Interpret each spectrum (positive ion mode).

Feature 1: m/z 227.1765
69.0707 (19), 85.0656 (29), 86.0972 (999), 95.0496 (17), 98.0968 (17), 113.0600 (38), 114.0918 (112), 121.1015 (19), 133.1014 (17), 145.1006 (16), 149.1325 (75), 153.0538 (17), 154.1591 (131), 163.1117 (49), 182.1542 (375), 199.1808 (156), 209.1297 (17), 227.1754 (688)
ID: Tentatively Cyclo(L-leucyl-leucyl), CC(C)CC1NC(=O)C(CC(C)C)NC1=O or a related isomer (C12H22N2O2, [M+H]+). Eluted at 1816 s.
Annotated peaks: 227.1754: C12H23N2O2+ (precursor); 199.1808: C11H23N2O+ (CO lost); 182.1542: C11H20NO+ (CH3NO lost); 163.1117: C11H15O+ (CH8N2O lost); 154.1591: C10H20N+ (C2H3NO2 lost); 149.1325: C11H17+ (CH6N2O2 lost); 114.0918: C6H12NO+ (C6H11NO lost); 86.0972: C5H12N+ (C7H11NO2 lost)
Possible structures for C12H22N2O2 [M+H]+ (probability): Cyclo(L-leucyl-leucyl), CC(C)CC1NC(=O)C(CC(C)C)NC1=O: 35%; Cyclo-(Leu-Ile), CCC(C)C1N=C(O)C(CC(C)C)N=C1O: 4%; something else: 61%

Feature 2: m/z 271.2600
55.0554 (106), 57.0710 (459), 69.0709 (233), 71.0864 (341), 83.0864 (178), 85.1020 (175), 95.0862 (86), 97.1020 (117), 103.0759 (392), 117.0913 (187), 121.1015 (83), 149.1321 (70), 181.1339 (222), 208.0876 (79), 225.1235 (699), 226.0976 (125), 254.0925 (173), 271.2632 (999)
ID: Fragments with one fitting formula: 71.0864 C5H11+, 69.0709 C5H9+, 57.0710 C4H9+. Formula: undetermined. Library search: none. Eluted at 1817 s.

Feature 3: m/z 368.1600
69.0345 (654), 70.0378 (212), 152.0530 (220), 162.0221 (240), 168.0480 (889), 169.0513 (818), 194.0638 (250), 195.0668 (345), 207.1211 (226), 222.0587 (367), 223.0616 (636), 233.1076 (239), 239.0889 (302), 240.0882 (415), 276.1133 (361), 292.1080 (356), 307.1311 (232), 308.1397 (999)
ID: Best ion formula, uncertain: C20H22N3O4+. This scan alone may not settle the call. Eluted at 1817 s.

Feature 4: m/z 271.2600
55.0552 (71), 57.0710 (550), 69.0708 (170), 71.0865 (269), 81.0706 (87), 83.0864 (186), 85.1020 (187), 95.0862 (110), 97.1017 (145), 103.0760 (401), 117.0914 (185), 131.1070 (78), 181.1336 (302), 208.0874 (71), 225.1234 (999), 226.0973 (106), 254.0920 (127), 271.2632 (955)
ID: Fragments with one fitting formula: 71.0865 C5H11+, 69.0708 C5H9+, 55.0552 C4H7+. Formula: undetermined. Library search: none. Eluted at 1818 s.

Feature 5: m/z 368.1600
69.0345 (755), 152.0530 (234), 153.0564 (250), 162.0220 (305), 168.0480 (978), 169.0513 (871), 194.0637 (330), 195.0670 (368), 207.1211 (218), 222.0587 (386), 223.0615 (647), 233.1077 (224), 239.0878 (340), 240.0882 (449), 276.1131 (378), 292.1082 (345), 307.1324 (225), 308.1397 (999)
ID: Best ion formula, uncertain: C20H22N3O4+. This scan alone may not settle the call. Eluted at 1819 s.

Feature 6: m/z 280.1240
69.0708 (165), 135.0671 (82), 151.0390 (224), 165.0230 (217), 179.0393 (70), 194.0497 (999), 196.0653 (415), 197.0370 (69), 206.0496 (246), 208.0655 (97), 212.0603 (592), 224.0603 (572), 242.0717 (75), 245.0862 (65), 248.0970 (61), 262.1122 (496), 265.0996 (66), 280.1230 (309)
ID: Best ion formula, uncertain: C12H18N5OS+. Eluted at 1819 s.
Annotated peaks: 280.1230: C12H18N5OS+ (precursor); 262.1122: C12H16N5S+ (H2O lost); 248.0970: C11H14N5S+ (CH4O lost); 245.0862: C12H13N4S+ (H2O + NH3 lost); 224.0603: C8H10N5OS+ (C4H8 lost); 212.0603: C7H10N5OS+ (C5H8 lost); 208.0655: C8H10N5S+ (C4H8O lost); 206.0496: C8H8N5S+ (C4H10O lost); 196.0653: C7H10N5S+ (C5H8O lost); 194.0497: C7H8N5S+ (C5H10O lost); 179.0393: C7H7N4S+ (C5H11NO lost); 165.0230: C6H5N4S+ (C6H13NO lost); 135.0671: C6H7N4+ (C6H11NOS lost); 69.0708: C5H9+
Possible structures for C12H17N5OS [M+H]+ (probability): CSc1nc(N(C)CC=C(C)CO)c2[nH]cnc2n1 (in silico): 17%; something else: 83%

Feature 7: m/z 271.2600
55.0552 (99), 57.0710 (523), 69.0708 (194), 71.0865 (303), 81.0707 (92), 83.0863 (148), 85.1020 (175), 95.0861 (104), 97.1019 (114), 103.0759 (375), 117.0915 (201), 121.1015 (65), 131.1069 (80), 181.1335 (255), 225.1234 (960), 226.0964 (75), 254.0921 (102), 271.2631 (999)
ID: Fragments with one fitting formula: 71.0865 C5H11+, 69.0708 C5H9+, 57.0710 C4H9+, 55.0552 C4H7+. Formula: undetermined. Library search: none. Eluted at 1820 s.

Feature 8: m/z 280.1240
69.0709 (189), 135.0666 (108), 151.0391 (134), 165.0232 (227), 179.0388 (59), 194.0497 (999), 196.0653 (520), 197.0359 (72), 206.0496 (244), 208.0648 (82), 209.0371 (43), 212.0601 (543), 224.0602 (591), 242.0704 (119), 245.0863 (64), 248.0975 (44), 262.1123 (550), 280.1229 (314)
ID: Best ion formula, uncertain: C12H18N5OS+. Eluted at 1820 s.
Annotated peaks: 280.1229: C12H18N5OS+ (precursor); 262.1123: C12H16N5S+ (H2O lost); 248.0975: C11H14N5S+ (CH4O lost); 245.0863: C12H13N4S+ (H2O + NH3 lost); 224.0602: C8H10N5OS+ (C4H8 lost); 212.0601: C7H10N5OS+ (C5H8 lost); 208.0648: C8H10N5S+ (C4H8O lost); 206.0496: C8H8N5S+ (C4H10O lost); 196.0653: C7H10N5S+ (C5H8O lost); 194.0497: C7H8N5S+ (C5H10O lost); 179.0388: C7H7N4S+ (C5H11NO lost); 165.0232: C6H5N4S+ (C6H13NO lost); 135.0666: C6H7N4+ (C6H11NOS lost); 69.0709: C5H9+
Possible structures for C12H17N5OS [M+H]+ (probability): CSc1nc(N(C)CC=C(C)CO)c2[nH]cnc2n1 (in silico): 17%; something else: 83%

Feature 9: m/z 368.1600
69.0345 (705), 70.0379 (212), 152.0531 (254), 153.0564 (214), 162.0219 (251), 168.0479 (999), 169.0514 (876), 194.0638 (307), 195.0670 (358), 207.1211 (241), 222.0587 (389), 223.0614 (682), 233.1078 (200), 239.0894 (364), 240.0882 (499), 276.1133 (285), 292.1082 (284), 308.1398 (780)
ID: Best ion formula, uncertain: C20H22N3O4+. This scan alone may not settle the call. Eluted at 1820 s.

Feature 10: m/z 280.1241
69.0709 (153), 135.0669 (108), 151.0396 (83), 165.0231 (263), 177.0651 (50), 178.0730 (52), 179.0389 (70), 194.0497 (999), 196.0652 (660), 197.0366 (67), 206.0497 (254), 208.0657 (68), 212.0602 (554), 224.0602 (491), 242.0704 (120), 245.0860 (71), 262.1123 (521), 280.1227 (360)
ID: Best ion formula, uncertain: C12H18N5OS+. Eluted at 1821 s.
Annotated peaks: 280.1227: C12H18N5OS+ (precursor); 262.1123: C12H16N5S+ (H2O lost); 245.0860: C12H13N4S+ (H2O + NH3 lost); 224.0602: C8H10N5OS+ (C4H8 lost); 212.0602: C7H10N5OS+ (C5H8 lost); 208.0657: C8H10N5S+ (C4H8O lost); 206.0497: C8H8N5S+ (C4H10O lost); 196.0652: C7H10N5S+ (C5H8O lost); 194.0497: C7H8N5S+ (C5H10O lost); 179.0389: C7H7N4S+ (C5H11NO lost); 178.0730: C7H8N5O+ (C5H10S lost); 165.0231: C6H5N4S+ (C6H13NO lost); 135.0669: C6H7N4+ (C6H11NOS lost); 69.0709: C5H9+
Possible structures for C12H17N5OS [M+H]+ (probability): CSc1nc(N(C)CC=C(C)CO)c2[nH]cnc2n1 (in silico): 17%; something else: 83%

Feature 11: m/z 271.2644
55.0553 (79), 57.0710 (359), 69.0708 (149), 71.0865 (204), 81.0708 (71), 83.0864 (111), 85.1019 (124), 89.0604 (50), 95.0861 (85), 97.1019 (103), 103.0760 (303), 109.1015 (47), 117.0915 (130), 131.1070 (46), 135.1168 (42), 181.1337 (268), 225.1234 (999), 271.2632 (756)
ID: Ion C17H35O2+, likely [M+H]+ of C17H34O2; structure open. Eluted at 1822 s.
Annotated peaks: 271.2632: C17H35O2+ (precursor); 135.1168: C10H15+ (C7H20O2 lost); 131.1070: C7H15O2+ (C10H20 lost); 117.0915: C6H13O2+ (C11H22 lost); 109.1015: C8H13+ (C9H22O2 lost); 103.0760: C5H11O2+ (C12H24 lost); 97.1019: C7H13+ (C10H22O2 lost); 95.0861: C7H11+ (C10H24O2 lost); 85.1019: C6H13+ (C11H22O2 lost); 83.0864: C6H11+ (C11H24O2 lost); 81.0708: C6H9+ (C11H26O2 lost); 71.0865: C5H11+; 69.0708: C5H9+; 57.0710: C4H9+; 55.0553: C4H7+
Possible structures for C17H34O2 [M+H]+ (probability): Methyl hexadecanoate, CCCCCCCCCCCCCCCC(=O)OC: 36%; something else: 64%

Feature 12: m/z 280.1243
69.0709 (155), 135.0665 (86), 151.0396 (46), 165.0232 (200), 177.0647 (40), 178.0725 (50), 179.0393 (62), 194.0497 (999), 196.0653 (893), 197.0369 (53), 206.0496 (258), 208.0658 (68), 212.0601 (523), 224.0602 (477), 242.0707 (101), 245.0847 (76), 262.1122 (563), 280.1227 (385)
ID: Best ion formula, uncertain: C12H18N5OS+. Eluted at 1822 s.
Annotated peaks: 280.1227: C12H18N5OS+ (precursor); 262.1122: C12H16N5S+ (H2O lost); 224.0602: C8H10N5OS+ (C4H8 lost); 212.0601: C7H10N5OS+ (C5H8 lost); 208.0658: C8H10N5S+ (C4H8O lost); 206.0496: C8H8N5S+ (C4H10O lost); 196.0653: C7H10N5S+ (C5H8O lost); 194.0497: C7H8N5S+ (C5H10O lost); 179.0393: C7H7N4S+ (C5H11NO lost); 178.0725: C7H8N5O+ (C5H10S lost); 165.0232: C6H5N4S+ (C6H13NO lost); 135.0665: C6H7N4+ (C6H11NOS lost); 69.0709: C5H9+
Possible structures for C12H17N5OS [M+H]+ (probability): CSc1nc(N(C)CC=C(C)CO)c2[nH]cnc2n1 (in silico): 17%; something else: 83%

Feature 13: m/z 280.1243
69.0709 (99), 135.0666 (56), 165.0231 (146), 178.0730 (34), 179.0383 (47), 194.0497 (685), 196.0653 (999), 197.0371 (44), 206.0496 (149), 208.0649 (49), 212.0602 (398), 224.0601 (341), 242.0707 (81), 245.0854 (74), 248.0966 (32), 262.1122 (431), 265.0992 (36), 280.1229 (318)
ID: Best ion formula, uncertain: C12H18N5OS+. Eluted at 1824 s.
Annotated peaks: 280.1229: C12H18N5OS+ (precursor); 262.1122: C12H16N5S+ (H2O lost); 245.0854: C12H13N4S+ (H2O + NH3 lost); 224.0601: C8H10N5OS+ (C4H8 lost); 212.0602: C7H10N5OS+ (C5H8 lost); 208.0649: C8H10N5S+ (C4H8O lost); 206.0496: C8H8N5S+ (C4H10O lost); 196.0653: C7H10N5S+ (C5H8O lost); 194.0497: C7H8N5S+ (C5H10O lost); 179.0383: C7H7N4S+ (C5H11NO lost); 165.0231: C6H5N4S+ (C6H13NO lost); 135.0666: C6H7N4+ (C6H11NOS lost); 69.0709: C5H9+
Possible structures for C12H17N5OS [M+H]+ (probability): CSc1nc(N(C)CC=C(C)CO)c2[nH]cnc2n1 (in silico): 17%; something else: 83%

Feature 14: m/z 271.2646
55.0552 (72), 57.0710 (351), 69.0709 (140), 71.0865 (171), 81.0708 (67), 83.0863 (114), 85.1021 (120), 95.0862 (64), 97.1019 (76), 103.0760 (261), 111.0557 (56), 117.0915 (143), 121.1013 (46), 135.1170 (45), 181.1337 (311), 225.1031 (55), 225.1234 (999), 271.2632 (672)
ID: Ion C17H35O2+, likely [M+H]+ of C17H34O2; structure open. Eluted at 1824 s.

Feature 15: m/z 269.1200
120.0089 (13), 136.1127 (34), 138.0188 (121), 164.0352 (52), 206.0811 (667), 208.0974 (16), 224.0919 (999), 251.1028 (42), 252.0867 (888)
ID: Reads as metal adduct ion. Eluted at 1824 s.

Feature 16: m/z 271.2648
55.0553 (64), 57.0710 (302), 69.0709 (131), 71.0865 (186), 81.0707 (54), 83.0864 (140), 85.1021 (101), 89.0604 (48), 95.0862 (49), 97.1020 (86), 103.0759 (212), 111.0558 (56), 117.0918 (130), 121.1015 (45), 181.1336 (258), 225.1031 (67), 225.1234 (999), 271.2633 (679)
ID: Ion C17H35O2+, likely [M+H]+ of C17H34O2; structure open. Eluted at 1825 s.

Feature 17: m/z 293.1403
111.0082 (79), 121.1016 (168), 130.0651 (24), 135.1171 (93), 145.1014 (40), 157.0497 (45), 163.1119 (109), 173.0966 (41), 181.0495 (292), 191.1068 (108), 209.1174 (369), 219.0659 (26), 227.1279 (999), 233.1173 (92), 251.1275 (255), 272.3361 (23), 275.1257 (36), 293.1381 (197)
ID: Ion C16H21O5+, likely [M+H]+ of C16H20O5; structure open. Eluted at 1826 s.
Annotated peaks: 293.1381: C16H21O5+ (precursor); 251.1275: C14H19O4+ (C2H2O lost); 233.1173: C14H17O3+ (C2H4O2 lost); 227.1279: C12H19O4+ (C4H2O lost); 209.1174: C12H17O3+ (C4H4O2 lost); 191.1068: C12H15O2+ (C4H6O3 lost); 181.0495: C9H9O4+ (C7H12O lost); 173.0966: C12H13O+ (C4H8O4 lost); 163.1119: C11H15O+ (C5H6O4 lost); 157.0497: C7H9O4+ (C9H12O lost); 145.1014: C11H13+ (C5H8O5 lost); 135.1171: C10H15+ (C6H6O5 lost); 121.1016: C9H13+ (C7H8O5 lost); 111.0082: C5H3O3+ (C11H18O2 lost)

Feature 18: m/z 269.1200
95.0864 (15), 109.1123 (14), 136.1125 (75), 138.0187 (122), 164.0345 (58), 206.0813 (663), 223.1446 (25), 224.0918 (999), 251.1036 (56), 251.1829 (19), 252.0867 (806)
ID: Reads as metal adduct ion. Eluted at 1826 s.

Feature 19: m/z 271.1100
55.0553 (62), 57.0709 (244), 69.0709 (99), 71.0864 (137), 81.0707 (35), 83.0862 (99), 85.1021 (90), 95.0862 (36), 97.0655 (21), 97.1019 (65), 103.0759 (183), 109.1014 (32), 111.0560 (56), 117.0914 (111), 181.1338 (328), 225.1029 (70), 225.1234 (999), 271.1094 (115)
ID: Fragments with one fitting formula: 111.0560 C5H7N2O+, 103.0759 C5H11O2+, 97.1019 C7H13+, 85.1021 C6H13+, 83.0862 C6H11+, 71.0864 C5H11+, 69.0709 C5H9+, 57.0709 C4H9+. Formula: undetermined. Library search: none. Eluted at 1826 s.

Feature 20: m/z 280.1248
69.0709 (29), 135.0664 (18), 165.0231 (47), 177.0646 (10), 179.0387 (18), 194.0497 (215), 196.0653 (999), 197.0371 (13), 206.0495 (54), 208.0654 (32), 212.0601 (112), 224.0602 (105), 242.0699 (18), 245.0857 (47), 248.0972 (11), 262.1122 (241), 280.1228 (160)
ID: Best ion formula, uncertain: C12H18N5OS+. Eluted at 1827 s.
Annotated peaks: 280.1228: C12H18N5OS+ (precursor); 262.1122: C12H16N5S+ (H2O lost); 245.0857: C12H13N4S+ (H2O + NH3 lost); 224.0602: C8H10N5OS+ (C4H8 lost); 212.0601: C7H10N5OS+ (C5H8 lost); 206.0495: C8H8N5S+ (C4H10O lost); 196.0653: C7H10N5S+ (C5H8O lost); 194.0497: C7H8N5S+ (C5H10O lost); 165.0231: C6H5N4S+ (C6H13NO lost)
Possible structures for C12H17N5OS [M+H]+ (probability): CSc1nc(N(C)CC=C(C)CO)c2[nH]cnc2n1 (in silico): 17%; something else: 83%

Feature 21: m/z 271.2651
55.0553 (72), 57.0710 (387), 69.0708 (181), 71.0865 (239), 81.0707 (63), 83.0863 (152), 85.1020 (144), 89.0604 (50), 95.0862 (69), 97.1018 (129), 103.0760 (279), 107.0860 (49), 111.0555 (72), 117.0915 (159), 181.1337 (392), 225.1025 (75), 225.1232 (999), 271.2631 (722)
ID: Ion C17H35O2+, likely [M+H]+ of C17H34O2; structure open. Eluted at 1827 s.
Annotated peaks: 271.2631: C17H35O2+ (precursor); 117.0915: C6H13O2+ (C11H22 lost); 107.0860: C8H11+ (C9H24O2 lost); 103.0760: C5H11O2+ (C12H24 lost); 97.1018: C7H13+ (C10H22O2 lost); 95.0862: C7H11+ (C10H24O2 lost); 85.1020: C6H13+ (C11H22O2 lost); 83.0863: C6H11+ (C11H24O2 lost); 81.0707: C6H9+ (C11H26O2 lost); 71.0865: C5H11+; 69.0708: C5H9+; 57.0710: C4H9+; 55.0553: C4H7+
Possible structures for C17H34O2 [M+H]+ (probability): Methyl hexadecanoate, CCCCCCCCCCCCCCCC(=O)OC: 6%; something else: 94%

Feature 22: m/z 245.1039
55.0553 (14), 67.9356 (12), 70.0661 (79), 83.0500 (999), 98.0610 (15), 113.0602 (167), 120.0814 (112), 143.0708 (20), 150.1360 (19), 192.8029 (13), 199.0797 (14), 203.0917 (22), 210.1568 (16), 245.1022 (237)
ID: Mass differences fit C5H8O4 to 113.0602, C6H10O5 to 83.0500. Candidate ion formulas, none certain: C11H17O6+ (57% of fragment height); C12H13N4O2+ (72% of fragment height). Top candidate: [M+H]+ of C11H16O6. Assuming C11H17O6+: fragments: 113.0602 C6H9O2+, 83.0500 C5H7O+. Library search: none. Eluted at 1827 s.

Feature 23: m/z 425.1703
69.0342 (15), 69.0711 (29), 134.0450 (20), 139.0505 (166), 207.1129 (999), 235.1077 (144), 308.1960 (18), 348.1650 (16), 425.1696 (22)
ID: Fragments with one fitting formula: 139.0505 C6H7N2O2+. Candidate ion formulas, none certain: C21H26N2NaO6+ (88% of fragment height). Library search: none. Eluted at 1828 s.

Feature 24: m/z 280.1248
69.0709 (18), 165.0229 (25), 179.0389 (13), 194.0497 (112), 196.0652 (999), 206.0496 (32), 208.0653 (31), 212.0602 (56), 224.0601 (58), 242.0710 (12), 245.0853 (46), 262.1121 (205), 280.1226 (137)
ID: Best ion formula, uncertain: C12H18N5OS+. Eluted at 1828 s.
Annotated peaks: 280.1226: C12H18N5OS+ (precursor); 262.1121: C12H16N5S+ (H2O lost); 245.0853: C12H13N4S+ (H2O + NH3 lost); 224.0601: C8H10N5OS+ (C4H8 lost); 212.0602: C7H10N5OS+ (C5H8 lost); 196.0652: C7H10N5S+ (C5H8O lost); 194.0497: C7H8N5S+ (C5H10O lost)
Possible structures for C12H17N5OS [M+H]+ (probability): CSc1nc(N(C)CC=C(C)CO)c2[nH]cnc2n1 (in silico): 17%; something else: 83%

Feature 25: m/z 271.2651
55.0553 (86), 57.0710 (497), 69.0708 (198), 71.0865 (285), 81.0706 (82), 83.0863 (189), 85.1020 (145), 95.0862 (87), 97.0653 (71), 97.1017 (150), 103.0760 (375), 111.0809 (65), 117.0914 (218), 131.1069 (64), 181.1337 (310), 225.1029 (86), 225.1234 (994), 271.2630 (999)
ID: Ion C17H35O2+, likely [M+H]+ of C17H34O2; structure open. Eluted at 1828 s.
Annotated peaks: 271.2630: C17H35O2+ (precursor); 131.1069: C7H15O2+ (C10H20 lost); 117.0914: C6H13O2+ (C11H22 lost); 111.0809: C7H11O+ (C10H24O lost); 103.0760: C5H11O2+ (C12H24 lost); 97.1017: C7H13+ (C10H22O2 lost); 97.0653: C6H9O+ (C11H26O lost); 95.0862: C7H11+ (C10H24O2 lost); 85.1020: C6H13+ (C11H22O2 lost); 83.0863: C6H11+ (C11H24O2 lost); 81.0706: C6H9+ (C11H26O2 lost); 71.0865: C5H11+; 69.0708: C5H9+; 57.0710: C4H9+; 55.0553: C4H7+
Possible structures for C17H34O2 [M+H]+ (probability): Methyl hexadecanoate, CCCCCCCCCCCCCCCC(=O)OC: 37%; something else: 63%

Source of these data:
Sample origin: Streptomyces coelicolor
Instrument: Diones UltiMate 3000
Preparation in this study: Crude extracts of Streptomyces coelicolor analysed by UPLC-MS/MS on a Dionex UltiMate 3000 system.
Study: Streptomyces data August 2019
Tags: Streptomyces
Repository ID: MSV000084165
